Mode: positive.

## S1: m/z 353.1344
112.0761 13 C6H10NO+
118.0866 17 C5H12NO2+
138.0553 17 C7H8NO2+
275.1022 11
289.1154 18 C12H19NO7+•
293.1121 9
307.1283 25
307.1735 8
309.1441 16
317.1106 21
318.0982 11 C16H16NO6+ loss of H2O + NH3
321.1084 10 C15H17N2O6+ loss of CH4O
325.1867 30
335.0823 9
335.1235 70 C16H19N2O6+ loss of H2O
335.1619 14
336.1071 23
353.1337 100 C16H21N2O7+ (precursor)
What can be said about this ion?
Best ion formula, uncertain: C16H21N2O7+. Eluted at 129 s.

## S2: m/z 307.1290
85.0291 4 C4H5O2+
111.0447 3 C6H7O2+
124.0760 3 C7H10NO+
173.0961 3 C12H13O+
245.1288 6 C14H17N2O2+ loss of CH2O3
247.1084 3 C13H15N2O3+ loss of C2H4O2
258.1128 4
261.1224 8
263.1396 6 C14H19N2O3+ loss of CO2
271.1068 4
275.1057 6
275.1379 6
279.1340 3 C14H19N2O4+ loss of CO
289.0814 7
289.1187 25 C15H17N2O4+ loss of H2O
289.1534 5
290.1034 5 C15H16NO5+ loss of NH3
307.1305 100 C15H19N2O5+ (precursor)
Which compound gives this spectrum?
The ion is C15H19N2O5+. A better scan would help confirm this. Eluted at 133 s.

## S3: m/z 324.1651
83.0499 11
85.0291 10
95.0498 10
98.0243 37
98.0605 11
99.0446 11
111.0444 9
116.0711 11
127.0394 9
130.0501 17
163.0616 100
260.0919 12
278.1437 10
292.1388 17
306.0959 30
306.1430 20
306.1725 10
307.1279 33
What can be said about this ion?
Best ion formula, uncertain: C13H26NO8+. This ion alone may not settle the call. Eluted at 111 s.

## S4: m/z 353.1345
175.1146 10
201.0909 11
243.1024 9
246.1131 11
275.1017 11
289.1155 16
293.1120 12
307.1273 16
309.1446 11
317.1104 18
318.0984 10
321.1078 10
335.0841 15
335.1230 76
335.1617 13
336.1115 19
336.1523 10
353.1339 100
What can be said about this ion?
Best ion formula, uncertain: C16H21N2O7+. A better scan would help confirm this. Eluted at 116 s.

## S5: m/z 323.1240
83.0498 15 C5H7O+
85.0292 9 C4H5O2+
111.0447 10 C6H7O2+
118.0867 13 C5H12NO2+
129.0551 8 C6H9O3+
138.0551 10 C7H8NO2+
139.0587 6
259.1043 8
261.1235 10 C14H17N2O3+ loss of CH2O3
261.1503 7
277.1174 14
278.1040 6
287.1016 11
291.0982 8 C14H15N2O5+ loss of CH4O
305.1132 33 C15H17N2O5+ loss of H2O
305.1481 9
306.0992 7
323.1241 100 C15H19N2O6+ (precursor)
What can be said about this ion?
C15H19N2O6+; most likely C15H18N2O6 as [M+H]+. No structure assigned. Eluted at 112 s.

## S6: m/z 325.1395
85.0289 7 C4H5O2+
159.0809 6 C11H11O+
163.0618 21
164.0651 18
173.0969 6 C12H13O+
220.0977 5 C12H14NO3+
261.1216 7
262.1084 10 C14H16NO4+ loss of CH5NO2
265.1185 7 C13H17N2O4+ loss of C2H4O2
279.0973 5 C13H15N2O5+ loss of C2H6O
279.1337 11 C14H19N2O4+ loss of CH2O2
289.1170 11
290.1029 6 C15H16NO5+ loss of H2O + NH3
293.1136 7 C14H17N2O5+ loss of CH4O
307.0911 8
307.1295 40 C15H19N2O5+ loss of H2O
308.1140 14 C15H18NO6+ loss of NH3
325.1403 100 C15H21N2O6+ (precursor)
Identity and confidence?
The ion is C15H21N2O6+. A better scan would help confirm this. Eluted at 123 s.
Chance of each structure for C15H17NO6 [M+NH4]+: CC1C(=O)C=C2C13CC(NC(=O)C3O)C1(O)C(=O)OCC21C (6%); CC1C(=O)C=C2C13CC(OC(=O)C3O)C1(O)C(=O)NCC21C (5%); something else (89%)

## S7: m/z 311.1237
124.0761 13 C7H10NO+
136.0758 50 C8H10NO+
153.1022 33 C8H13N2O+
176.0373 26
177.0910 13 C11H13O2+
204.1024 12 C12H14NO2+
209.1176 12 C12H17O3+
247.1062 11
248.0911 14
251.1008 11
265.1172 21
266.1030 12 C13H16NO5+ loss of CH3NO
275.1015 10
276.0867 12 C14H14NO5+ loss of H2O + NH3
293.1128 57
293.1502 20
294.0951 19
311.1234 100 C14H19N2O6+ (precursor)
Which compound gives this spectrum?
The ion is C14H19N2O6+. Eluted at 113 s.

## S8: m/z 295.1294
84.0816 7 C5H10N+
161.0964 4 C11H13O+
179.0566 15
180.0407 15
189.0898 5
231.1130 8 C13H15N2O2+ loss of CH2O2 + H2O
232.0982 5 C13H14NO3+ loss of CH5NO2
233.1298 10 C13H17N2O2+ loss of CH2O3
235.1078 5 C12H15N2O3+ loss of C2H4O2
249.1233 10 C13H17N2O3+ loss of CH2O2
250.1082 5 C13H16NO4+ loss of CH3NO
251.1400 4 C13H19N2O3+ loss of CO2
259.1066 4
263.1030 9 C13H15N2O4+ loss of CH4O
277.1189 31 C14H17N2O4+ loss of H2O
277.1535 5
278.1035 8 C14H16NO5+ loss of NH3
295.1299 100 C14H19N2O5+ (precursor)
Identity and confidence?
Best ion formula, uncertain: C14H19N2O5+. Eluted at 134 s.

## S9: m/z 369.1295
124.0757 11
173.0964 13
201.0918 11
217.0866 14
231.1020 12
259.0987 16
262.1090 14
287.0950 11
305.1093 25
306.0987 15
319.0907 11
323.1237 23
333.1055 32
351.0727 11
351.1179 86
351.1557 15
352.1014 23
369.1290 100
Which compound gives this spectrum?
The ion is C16H21N2O8+. Eluted at 114 s.

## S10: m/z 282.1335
97.0289 7 C5H5O2+
127.0392 12 C6H7O3+
149.0962 7 C10H13O+
151.0755 9 C9H11O2+
160.0755 4 C10H10NO+
169.0495 8 C8H9O4+
178.0863 16 C10H12NO2+
191.1069 5 C12H15O2+ loss of C2H5NO3
194.1176 12 C11H16NO2+ loss of C3H4O3
197.0447 26 C9H9O5+ loss of C5H11N
222.1130 4 C12H16NO3+ loss of C2H4O2
224.0919 11 C11H14NO4+ loss of C3H6O
236.1284 30 C13H18NO3+ loss of CH2O2
240.1228 6 C12H18NO4+ loss of C2H2O
264.0874 8
264.1242 10 C14H18NO4+ loss of H2O
265.1191 6
282.1344 100 C14H20NO5+ (precursor)
What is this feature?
Likely CC(=O)CC(C)NC(Cc1ccc(O)c(O)c1)C(=O)O or a close isomer (C14H19NO5, [M+H]+). Eluted at 112 s.

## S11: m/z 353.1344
118.0867 12 C5H12NO2+
123.0808 11 C8H11O+
138.0550 12 C7H8NO2+
163.0756 11 C10H11O2+
173.0966 15 C12H13O+
289.1152 20
291.1334 15
293.1118 11
307.1284 20
309.1452 11 C15H21N2O5+ loss of CO2
317.1109 22
321.1082 13 C15H17N2O6+ loss of CH4O
325.1868 20
335.0846 12
335.1232 74
335.1615 16
336.1112 15
353.1341 100 C16H21N2O7+ (precursor)
Identity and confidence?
Best ion formula, uncertain: C16H21N2O7+. Eluted at 122 s.

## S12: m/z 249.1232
97.0287 3 C5H5O2+
99.0445 2 C5H7O2+
105.0704 2 C8H9+
127.0393 5 C6H7O3+
127.0758 5 C7H11O2+
139.0393 2 C7H7O3+
153.0548 2 C8H9O3+ loss of C5H8N2
154.0865 2 C8H12NO2+ loss of C5H5NO
203.1183 4 C12H15N2O+ loss of CH2O2
204.1021 2 C12H14NO2+ loss of CH3NO
205.1344 2 C12H17N2O+ loss of CO2
217.0976 2 C12H13N2O2+ loss of CH4O
221.1293 2 C12H17N2O2+ loss of CO
231.0760 3
231.1139 20 C13H15N2O2+ loss of H2O
231.1498 8
232.0965 2 C13H14NO3+ loss of NH3
249.1239 100 C13H17N2O3+ (precursor)
What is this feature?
The ion is C13H17N2O3+. A better scan would help confirm this. Eluted at 130 s.

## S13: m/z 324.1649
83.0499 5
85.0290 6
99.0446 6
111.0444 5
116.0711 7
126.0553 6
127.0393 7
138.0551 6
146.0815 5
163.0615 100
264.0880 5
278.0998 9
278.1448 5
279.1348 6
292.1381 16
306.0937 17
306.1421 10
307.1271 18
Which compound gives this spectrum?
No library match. No confident formula. Low-mass fragments fit 163.0615 C7H7N4O+, 138.0551 C7H8NO2+, 127.0393 C6H7O3+, 126.0553 C6H8NO2+, 116.0711 C5H10NO2+, 111.0444 C6H7O2+, 99.0446 C5H7O2+, 85.0290 C4H5O2+. Eluted at 117 s.

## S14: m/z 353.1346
138.0551 39 C7H8NO2+
201.0908 11 C13H13O2+
246.1120 14
275.1011 12 C11H17NO7+•
289.1158 23 C12H19NO7+•
290.1012 15
291.1342 12 C15H19N2O4+ loss of CH2O3
292.1180 16 C15H18NO5+ loss of CH3NO2
293.1142 13 C14H17N2O5+ loss of C2H4O2
307.1270 28
309.1447 44 C15H21N2O5+ loss of CO2
317.1108 21
318.0980 11 C16H16NO6+ loss of H2O + NH3
325.1870 27
335.1234 85
335.1617 21
336.1094 26 C16H18NO7+ loss of NH3
353.1340 100 C16H21N2O7+ (precursor)
Identity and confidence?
The ion is C16H21N2O7+. Eluted at 134 s.

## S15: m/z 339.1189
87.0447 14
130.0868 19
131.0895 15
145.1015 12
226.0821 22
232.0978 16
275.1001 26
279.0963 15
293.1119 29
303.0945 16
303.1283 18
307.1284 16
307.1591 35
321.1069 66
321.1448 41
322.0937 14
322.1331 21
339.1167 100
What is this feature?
Best ion formula, uncertain: C15H19N2O7+. Eluted at 128 s.

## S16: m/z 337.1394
85.0292 6 C4H5O2+
111.0446 4 C6H7O2+
145.1013 4
155.0342 4 C7H7O4+
185.0966 5 C13H13O+
199.1124 4 C14H15O+
273.0832 4
273.1198 5
277.1180 6 C14H17N2O4+ loss of C2H4O2
291.0962 6
291.1327 7
293.1502 4 C15H21N2O4+ loss of CO2
301.1152 7
319.0912 8
319.1292 31 C16H19N2O5+ loss of H2O
319.1649 9
320.1139 8 C16H18NO6+ loss of NH3
337.1405 100 C16H21N2O6+ (precursor)
What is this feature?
Best ion formula, uncertain: C16H21N2O6+. Eluted at 116 s.

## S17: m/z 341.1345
111.0443 17 C6H7O2+
154.0867 19 C8H12NO2+
159.0804 17 C11H11O+
161.0964 15 C11H13O+
199.0756 16 C13H11O2+
203.1073 16 C13H15O2+
231.1019 17 C14H15O3+
234.1129 16 C13H16NO3+
277.1151 28
278.1031 21 C14H16NO5+ loss of CH5NO2
295.1280 20
296.1141 16 C14H18NO6+ loss of CH3NO
305.1113 24
306.0993 23
309.1078 17
323.1230 75
324.1093 38 C15H18NO7+ loss of NH3
341.1346 100 C15H21N2O7+ (precursor)
Best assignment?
Best ion formula, uncertain: C15H21N2O7+. Eluted at 110 s.

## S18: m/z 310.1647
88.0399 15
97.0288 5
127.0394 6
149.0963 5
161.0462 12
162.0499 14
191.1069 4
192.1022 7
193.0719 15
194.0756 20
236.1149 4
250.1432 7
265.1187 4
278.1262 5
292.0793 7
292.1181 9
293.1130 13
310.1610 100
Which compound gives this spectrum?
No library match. No confident formula. Neutral losses: C2H4O2 to 250.1432. Low-mass fragments fit 149.0963 C10H13O+, 127.0394 C6H7O3+, 97.0288 C5H5O2+, 88.0399 C3H6NO2+. Eluted at 116 s.

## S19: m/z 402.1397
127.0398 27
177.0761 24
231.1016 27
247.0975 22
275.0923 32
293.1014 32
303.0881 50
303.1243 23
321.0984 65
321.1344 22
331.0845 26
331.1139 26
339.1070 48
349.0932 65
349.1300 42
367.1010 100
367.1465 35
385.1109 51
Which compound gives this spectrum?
C17H24NO10+; most likely C17H20O10 as [M+NH4]+. No structure assigned. Eluted at 135 s.

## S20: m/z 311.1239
124.0760 13 C7H10NO+
173.0959 11 C12H13O+
220.0980 14 C12H14NO3+ loss of C2H5NO3
247.1063 16
248.0910 18
249.1234 12 C13H17N2O3+ loss of CH2O3
251.1023 12 C12H15N2O4+ loss of C2H4O2
263.1388 12
265.1170 28
266.1027 20 C13H16NO5+ loss of CH3NO
275.1008 21
275.1379 13
276.0878 12 C14H14NO5+ loss of H2O + NH3
293.1127 65
293.1494 38
294.0979 33 C14H16NO6+ loss of NH3
294.1374 11
311.1228 100 C14H19N2O6+ (precursor)
Which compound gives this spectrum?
C14H19N2O6+; most likely C14H18N2O6 as [M+H]+. No structure assigned. Eluted at 127 s.

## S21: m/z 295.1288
137.0952 9
161.0969 6 C11H13O+
179.0570 11
180.0409 5
189.0915 5 C12H13O2+
231.1133 5 C13H15N2O2+ loss of CH2O2 + H2O
232.0965 6 C13H14NO3+ loss of CH5NO2
233.1300 7 C13H17N2O2+ loss of CH2O3
234.1129 5 C13H16NO3+ loss of CH3NO2
235.1073 5 C12H15N2O3+ loss of C2H4O2
249.1226 8
250.1058 6
263.1031 8 C13H15N2O4+ loss of CH4O
277.0815 5
277.1183 30 C14H17N2O4+ loss of H2O
277.1530 8
278.1010 9
295.1294 100 C14H19N2O5+ (precursor)
Which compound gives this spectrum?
Best ion formula, uncertain: C14H19N2O5+. Eluted at 120 s.

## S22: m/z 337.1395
110.0603 4 C6H8NO+
173.0964 4 C12H13O+
185.0959 5 C13H13O+
203.1073 5 C13H15O2+
245.0812 4 C14H13O4+ loss of C2H8N2O2
261.1237 4 C14H17N2O3+ loss of C2H4O3
263.1007 4
273.1183 5
277.1176 7
291.0943 4
291.1303 9
301.1202 8
305.1124 5
319.0900 7
319.1288 32 C16H19N2O5+ loss of H2O
319.1636 7
320.1161 6
337.1400 100 C16H21N2O6+ (precursor)
Which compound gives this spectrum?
Best ion formula, uncertain: C16H21N2O6+. Eluted at 122 s.

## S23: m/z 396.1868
84.0449 13 C4H6NO+
96.0449 10 C5H6NO+
98.0604 14 C5H8NO+
111.0444 14 C6H7O2+
126.0553 51 C6H8NO2+
138.0550 100 C7H8NO2+
140.0706 10 C7H10NO2+
144.0656 26 C6H10NO3+
168.0655 30 C8H10NO3+
186.0763 39 C8H12NO4+
195.0650 11 C10H11O4+
200.0920 10 C9H14NO4+
204.0867 34 C8H14NO5+
218.1018 21 C9H16NO5+
360.1082 10
364.1602 10 C15H26NO9+ loss of CH4O
378.1201 18
379.1108 12
What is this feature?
Tentatively COC1OC(C)C(OC2OC(CO)C(O)C(OC)C2NC(C)=O)C(O)C1O or a related isomer (C16H29NO10, [M+H]+). Class: Organooxygen compounds. Eluted at 124 s.

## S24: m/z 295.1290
138.0916 7 C8H12NO+
161.0959 6 C11H13O+
179.0565 22
180.0409 8
189.0903 6
231.1132 7 C13H15N2O2+ loss of CH2O2 + H2O
232.0969 7 C13H14NO3+ loss of CH5NO2
233.1302 6
235.1084 5 C12H15N2O3+ loss of C2H4O2
249.1242 10 C13H17N2O3+ loss of CH2O2
250.1068 6
259.1083 8 C14H15N2O3+ loss of 2 H2O
263.1032 7 C13H15N2O4+ loss of CH4O
277.0825 5
277.1186 34 C14H17N2O4+ loss of H2O
277.1524 6
278.1035 9 C14H16NO5+ loss of NH3
295.1301 100 C14H19N2O5+ (precursor)
Identity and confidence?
Best ion formula, uncertain: C14H19N2O5+. Eluted at 127 s.

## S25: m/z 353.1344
138.0553 10 C7H8NO2+
149.0600 12 C9H9O2+
173.0963 16 C12H13O+
187.0754 10 C12H11O2+
201.0909 12 C13H13O2+
229.0855 10 C14H13O3+
289.1145 15
293.1122 17
307.1270 14
309.1440 13
317.1101 19
318.0981 12 C16H16NO6+ loss of H2O + NH3
321.1085 11 C15H17N2O6+ loss of CH4O
335.0847 16
335.1238 70 C16H19N2O6+ loss of H2O
335.1589 11
336.1126 23
353.1340 100 C16H21N2O7+ (precursor)
Which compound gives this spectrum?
Best ion formula, uncertain: C16H21N2O7+. A better scan would help confirm this. Eluted at 110 s.

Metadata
Source given for the study: environmental samples
Mass spectrometer: Q Exactive
Preparation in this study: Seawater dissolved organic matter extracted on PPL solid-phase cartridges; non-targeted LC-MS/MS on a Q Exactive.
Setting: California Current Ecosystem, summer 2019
Extract: PPL solid-phase extraction
Material: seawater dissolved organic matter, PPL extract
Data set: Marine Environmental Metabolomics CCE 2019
